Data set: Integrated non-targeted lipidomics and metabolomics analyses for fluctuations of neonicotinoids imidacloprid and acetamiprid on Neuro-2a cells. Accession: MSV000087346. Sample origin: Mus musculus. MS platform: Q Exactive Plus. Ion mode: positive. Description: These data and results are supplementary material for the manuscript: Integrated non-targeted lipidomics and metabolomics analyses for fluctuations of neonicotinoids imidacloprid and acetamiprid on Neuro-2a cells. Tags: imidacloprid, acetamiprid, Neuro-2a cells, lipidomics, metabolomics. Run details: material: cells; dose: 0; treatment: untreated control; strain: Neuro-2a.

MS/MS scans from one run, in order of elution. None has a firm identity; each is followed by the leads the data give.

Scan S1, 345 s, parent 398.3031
398.3033/100 (C24H41NNaO2+ (precursor))
144.0809/74 (C10H10N+)
80.9485/45
129.0549/24 (C7H8NNa+•)
71.0862/23 (C5H11+)
161.0298/16
85.1019/16 (C6H13+)
147.0651/16
57.0707/15 (C4H9+)
123.1170/14
81.0705/14 (C6H9+)
101.0602/14 (C5H9O2+)
149.0239/11
95.0861/11 (C7H11+)
90.9772/11
246.1340/11
111.0444/11 (C6H7O2+)
115.0871/10
311.2944/10 (C20H39O2+ (C4H2NNa lost))
368.3517/10
107.9672/9
102.0919/9 (C5H12NO+)
C24H41NNaO2+; most likely C24H41NO2 as [M+Na]+. No structure assigned. Another ion of the same compound would help confirm this.

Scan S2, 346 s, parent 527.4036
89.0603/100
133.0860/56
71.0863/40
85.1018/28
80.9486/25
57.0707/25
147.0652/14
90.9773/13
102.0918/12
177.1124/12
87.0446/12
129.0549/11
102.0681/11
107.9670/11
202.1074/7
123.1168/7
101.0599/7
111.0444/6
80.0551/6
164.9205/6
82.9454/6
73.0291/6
Small ions: 133.0860 C6H13O3+, 129.0549 C6H9O3+, 111.0444 C6H7O2+, 102.0918 C5H12NO+, 101.0599 C5H9O2+, 89.0603 C4H9O2+, 87.0446 C4H7O2+, 85.1018 C6H13+, 73.0291 C3H5O2+, 71.0863 C5H11+. Commonly read as 133.0860 (polyethylene glycol unit), 89.0603 (polyethylene glycol unit), though other structures fit. No formula scored well. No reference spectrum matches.

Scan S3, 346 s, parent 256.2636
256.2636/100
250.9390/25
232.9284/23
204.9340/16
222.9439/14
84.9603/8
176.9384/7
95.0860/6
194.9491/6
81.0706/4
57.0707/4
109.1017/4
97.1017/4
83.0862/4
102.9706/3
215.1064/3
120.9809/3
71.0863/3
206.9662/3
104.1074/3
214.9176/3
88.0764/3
Small ions: 104.1074 C5H14NO+, 97.1017 C7H13+, 88.0764 C4H10NO+, 83.0862 C6H11+, 71.0863 C5H11+. No formula scored well. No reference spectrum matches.

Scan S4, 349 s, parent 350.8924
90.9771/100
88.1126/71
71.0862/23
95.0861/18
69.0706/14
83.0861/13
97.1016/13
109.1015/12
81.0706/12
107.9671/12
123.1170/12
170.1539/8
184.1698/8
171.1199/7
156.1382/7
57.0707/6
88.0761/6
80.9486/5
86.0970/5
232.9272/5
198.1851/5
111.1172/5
Small ions: 111.1172 C8H15+, 109.1015 C8H13+, 97.1016 C7H13+, 95.0861 C7H11+, 88.1126 C5H14N+, 88.0761 C4H10NO+, 86.0970 C5H12N+, 83.0861 C6H11+, 81.0706 C6H9+, 71.0862 C5H11+, 69.0706 C5H9+. No formula scored well. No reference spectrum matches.

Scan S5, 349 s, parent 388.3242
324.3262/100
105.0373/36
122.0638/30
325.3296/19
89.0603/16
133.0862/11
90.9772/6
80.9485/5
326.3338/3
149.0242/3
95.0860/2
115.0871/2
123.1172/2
Small ions: 133.0862 C6H13O3+, 89.0603 C4H9O2+. Commonly read as 89.0603 (polyethylene glycol unit), though other structures fit. No formula scored well. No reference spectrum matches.

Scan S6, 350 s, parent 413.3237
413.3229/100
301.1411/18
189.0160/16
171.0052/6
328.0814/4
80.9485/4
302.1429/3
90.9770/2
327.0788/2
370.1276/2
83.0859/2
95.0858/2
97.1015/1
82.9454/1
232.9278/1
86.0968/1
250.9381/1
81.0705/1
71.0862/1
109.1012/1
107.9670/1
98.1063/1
Tentative composition C22H46NaO5+. Another ion of the same compound would help confirm this.

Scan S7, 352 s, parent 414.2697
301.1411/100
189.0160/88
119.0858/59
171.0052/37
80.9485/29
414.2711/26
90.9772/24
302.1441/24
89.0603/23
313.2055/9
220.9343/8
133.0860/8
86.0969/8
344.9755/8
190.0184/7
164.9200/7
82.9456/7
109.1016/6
Small ions: 133.0860 C6H13O3+, 119.0858 C9H11+, 109.1016 C8H13+, 89.0603 C4H9O2+, 86.0969 C5H12N+. Commonly read as 89.0603 (polyethylene glycol unit), though other structures fit. No formula scored well. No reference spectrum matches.

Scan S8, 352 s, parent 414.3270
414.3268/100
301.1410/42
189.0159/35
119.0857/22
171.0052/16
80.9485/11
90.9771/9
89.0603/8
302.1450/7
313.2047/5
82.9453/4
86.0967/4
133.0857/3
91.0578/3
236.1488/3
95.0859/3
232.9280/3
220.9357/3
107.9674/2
Small ions: 119.0857 C9H11+, 95.0859 C7H11+, 89.0603 C4H9O2+, 86.0967 C5H12N+. Commonly read as 89.0603 (polyethylene glycol unit), though other structures fit. No formula scored well. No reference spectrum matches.

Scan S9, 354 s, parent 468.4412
368.3524/100 (C23H46NO2+)
311.2944/41 (C20H39O2+)
468.4414/25 (C29H58NO3+ (precursor))
369.3556/21
102.0917/15 (C5H12NO+)
328.3210/15 (C20H42NO2+)
62.0608/15 (C2H8NO+)
123.1171/9
312.2979/7
85.0654/6 (C5H9O+)
89.0603/5
57.0707/3
329.3243/3
80.9485/3
81.0705/2
84.0813/2
184.1702/2
83.0862/2
133.0862/2
[M+H]+ of C29H57NO3; probably CCCCCCCCCCCCCCCCCC(=O)OCCN1C(C)(C)CC(O)CC1(C)C or a near isomer. Likely class: Fatty Acyls.
Possible structures for C29H57NO3 [M+H]+ (probability): 70% CCCCCCCCCCCCCCCCCC(=O)OCCN1C(C)(C)CC(O)CC1(C)C; 30% not listed

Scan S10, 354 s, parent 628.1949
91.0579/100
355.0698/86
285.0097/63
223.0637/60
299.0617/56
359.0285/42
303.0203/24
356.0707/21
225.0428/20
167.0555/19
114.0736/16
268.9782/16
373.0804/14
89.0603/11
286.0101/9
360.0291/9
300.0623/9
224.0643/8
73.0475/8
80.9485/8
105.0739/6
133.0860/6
Likely siloxane background ion.

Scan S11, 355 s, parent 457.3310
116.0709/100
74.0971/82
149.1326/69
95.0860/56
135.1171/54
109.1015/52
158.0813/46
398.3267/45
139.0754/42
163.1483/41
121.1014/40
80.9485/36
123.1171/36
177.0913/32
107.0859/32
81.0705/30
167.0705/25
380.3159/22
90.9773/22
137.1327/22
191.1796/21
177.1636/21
Small ions: 163.1483 C12H19+, 158.0813 C7H12NO3+, 149.1326 C11H17+, 137.1327 C10H17+, 135.1171 C10H15+, 116.0709 C5H10NO2+, 109.1015 C8H13+, 107.0859 C8H11+, 95.0860 C7H11+, 81.0705 C6H9+, 74.0971 C4H12N+. No formula scored well. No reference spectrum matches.

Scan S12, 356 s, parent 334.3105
90.9772/100
72.0815/84 (C4H10N+)
334.3109/79 (C22H40NO+ (precursor))
98.0605/44 (C5H8NO+)
149.0234/34
95.0861/20 (C7H11+)
81.0706/18 (C6H9+)
109.1016/16 (C8H13+)
123.1171/15
80.9484/12
140.1072/11 (C8H14NO+)
70.0659/11 (C4H8N+)
154.1228/10 (C9H16NO+)
89.0603/9
168.1383/8 (C10H18NO+)
164.9218/8
83.0861/8 (C6H11+)
266.8922/8
317.2833/7
71.0862/7 (C5H11+)
69.0706/7 (C5H9+)
82.9456/7
Ion formula C22H40NO+; adduct and structure open. Likely class: Pyrrolidines.

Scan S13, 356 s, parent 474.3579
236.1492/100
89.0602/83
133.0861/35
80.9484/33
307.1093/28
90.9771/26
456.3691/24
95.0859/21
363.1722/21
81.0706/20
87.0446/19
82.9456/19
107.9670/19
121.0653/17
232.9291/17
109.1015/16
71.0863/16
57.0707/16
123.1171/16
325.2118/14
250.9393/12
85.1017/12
Small ions: 133.0861 C6H13O3+, 121.0653 C8H9O+, 109.1015 C8H13+, 95.0859 C7H11+, 89.0602 C4H9O2+, 87.0446 C4H7O2+, 85.1017 C6H13+, 81.0706 C6H9+, 71.0863 C5H11+. Commonly read as 133.0861 (polyethylene glycol unit), 89.0602 (polyethylene glycol unit), though other structures fit. No formula scored well. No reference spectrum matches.

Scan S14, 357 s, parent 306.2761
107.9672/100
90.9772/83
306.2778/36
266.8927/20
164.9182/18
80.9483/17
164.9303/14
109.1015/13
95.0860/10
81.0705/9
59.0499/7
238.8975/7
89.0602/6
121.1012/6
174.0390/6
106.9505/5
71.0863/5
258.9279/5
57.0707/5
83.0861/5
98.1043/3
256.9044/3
Small ions: 95.0860 C7H11+, 89.0602 C4H9O2+, 81.0705 C6H9+, 71.0863 C5H11+, 59.0499 C3H7O+. No formula scored well. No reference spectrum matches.

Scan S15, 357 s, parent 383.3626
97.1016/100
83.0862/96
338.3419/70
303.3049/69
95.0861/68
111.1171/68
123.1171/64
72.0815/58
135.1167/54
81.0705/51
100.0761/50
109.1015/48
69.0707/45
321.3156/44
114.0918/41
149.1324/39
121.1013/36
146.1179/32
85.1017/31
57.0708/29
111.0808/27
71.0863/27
Losses from the precursor: CH3NO to 338.3419. Candidate ion formulas, none certain: C23H47N2O2+ 0.69. The first would be C23H46N2O2 as [M+H]+. Under C23H47N2O2+: main product ions: 338.3419 C22H44NO+, 321.3156 C22H41O+, 303.3049 C22H39+, 149.1324 C11H17+, 146.1179 C7H16NO2+, 135.1167 C10H15+, 114.0918 C6H12NO+, 111.1171 C8H15+, 111.0808 C7H11O+, 109.1015 C8H13+, 100.0761 C5H10NO+, 97.1016 C7H13+, 95.0861 C7H11+, 85.1017 C6H13+, 83.0862 C6H11+, 81.0705 C6H9+, 72.0815 C4H10N+, 71.0863 C5H11+, 69.0707 C5H9+, 57.0708 C4H9+. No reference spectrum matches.

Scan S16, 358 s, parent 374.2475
177.1275/100 (C12H17O+)
198.1278/49 (C14H16N+)
84.0814/18 (C5H10N+)
178.1309/10
91.0541/8 (C7H7+)
199.1313/6
90.9772/6
181.1012/3
80.9486/2
374.2480/2 (C26H32NO+ (precursor))
107.9672/2
Tentative composition C26H32NO+.

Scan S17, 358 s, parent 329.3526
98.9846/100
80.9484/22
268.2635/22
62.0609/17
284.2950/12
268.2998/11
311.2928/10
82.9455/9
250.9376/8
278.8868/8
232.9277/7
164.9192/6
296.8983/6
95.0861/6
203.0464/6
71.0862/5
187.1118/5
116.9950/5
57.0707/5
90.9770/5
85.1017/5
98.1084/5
Losses from the precursor: C2H7N to 284.2950. Small ions: 95.0861 C7H11+, 71.0862 C5H11+. No formula scored well. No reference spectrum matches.

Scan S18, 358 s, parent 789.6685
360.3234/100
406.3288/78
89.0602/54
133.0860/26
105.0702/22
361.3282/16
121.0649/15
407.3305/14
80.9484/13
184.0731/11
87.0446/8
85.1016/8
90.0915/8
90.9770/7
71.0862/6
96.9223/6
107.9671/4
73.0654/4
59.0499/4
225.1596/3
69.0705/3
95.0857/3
Small ions: 133.0860 C6H13O3+, 121.0649 C8H9O+, 105.0702 C8H9+, 90.0915 C4H12NO+, 89.0602 C4H9O2+, 87.0446 C4H7O2+, 85.1016 C6H13+, 71.0862 C5H11+. Commonly read as 133.0860 (polyethylene glycol unit), 89.0602 (polyethylene glycol unit), though other structures fit. No formula scored well. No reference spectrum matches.

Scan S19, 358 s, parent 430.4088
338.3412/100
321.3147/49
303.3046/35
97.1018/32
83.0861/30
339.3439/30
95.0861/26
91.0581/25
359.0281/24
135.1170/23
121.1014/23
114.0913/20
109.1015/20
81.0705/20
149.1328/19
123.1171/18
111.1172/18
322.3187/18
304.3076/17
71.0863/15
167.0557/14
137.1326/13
Small ions: 149.1328 C11H17+, 137.1326 C10H17+, 135.1170 C10H15+, 114.0913 C6H12NO+, 111.1172 C8H15+, 109.1015 C8H13+, 97.1018 C7H13+, 95.0861 C7H11+, 83.0861 C6H11+, 81.0705 C6H9+, 71.0863 C5H11+. No formula scored well. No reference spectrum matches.

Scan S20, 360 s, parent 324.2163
291.2320/100
284.2949/94
80.9485/73
99.0809/44 (C6H11O+)
95.0861/43 (C7H11+)
71.0862/41 (C5H11+)
83.0862/35 (C6H11+)
109.1015/34 (C8H13+)
81.0705/33 (C6H9+)
97.1017/33 (C7H13+)
107.0860/26 (C8H11+)
165.1275/25 (C11H17O+)
69.0706/24 (C5H9+)
135.1169/23 (C10H15+)
60.0816/23
121.1015/21
193.1586/20 (C13H21O+)
292.2353/19
93.0704/19 (C7H9+)
57.0707/19 (C4H9+)
149.1325/19 (C11H17+)
123.1168/19
Tentative composition C18H30NO4+.

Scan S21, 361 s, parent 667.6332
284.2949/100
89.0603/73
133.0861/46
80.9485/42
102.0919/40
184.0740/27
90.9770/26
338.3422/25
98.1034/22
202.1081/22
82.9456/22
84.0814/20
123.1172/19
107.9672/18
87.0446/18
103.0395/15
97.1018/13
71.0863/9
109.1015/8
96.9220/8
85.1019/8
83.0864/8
Small ions: 133.0861 C6H13O3+, 109.1015 C8H13+, 103.0395 C4H7O3+, 102.0919 C5H12NO+, 97.1018 C7H13+, 89.0603 C4H9O2+, 87.0446 C4H7O2+, 85.1019 C6H13+, 84.0814 C5H10N+, 83.0864 C6H11+, 71.0863 C5H11+. Commonly read as 133.0861 (polyethylene glycol unit), 89.0603 (polyethylene glycol unit), 84.0814 (lysine or pipecolate immonium), though other structures fit. No formula scored well. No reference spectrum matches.

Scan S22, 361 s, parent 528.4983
89.0602/100
133.0860/53
71.0863/42 (C5H11+)
80.9485/40
85.1018/35 (C6H13+)
57.0707/30 (C4H9+)
90.9771/23
129.0549/19 (C6H9O3+)
147.0652/19 (C6H11O4+)
313.2939/17
107.9670/17
87.0449/15 (C4H7O2+)
177.1123/13
101.0602/13 (C5H9O2+)
123.1169/12
82.9457/12
102.0680/11
417.2196/10
145.0976/10
312.2900/9 (C19H38NO2+)
105.0704/9 (C8H9+)
80.0551/9
Tentative composition C32H66NO4+. Another ion of the same compound would help confirm this.
